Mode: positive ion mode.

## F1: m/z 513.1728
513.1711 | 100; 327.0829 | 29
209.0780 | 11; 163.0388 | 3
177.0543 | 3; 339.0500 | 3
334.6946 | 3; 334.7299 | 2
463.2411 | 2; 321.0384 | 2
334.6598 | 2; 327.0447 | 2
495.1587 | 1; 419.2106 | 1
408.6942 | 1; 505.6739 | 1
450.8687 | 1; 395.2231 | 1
Ion formula probably C25H30NaO10+. (p = 0.79). It comes off at 268 s.

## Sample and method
Organism: Vitex agnus-castus
MS platform: Orbitrap Fusion
Setting: botanical garden, adult live plants
Material: flower
Data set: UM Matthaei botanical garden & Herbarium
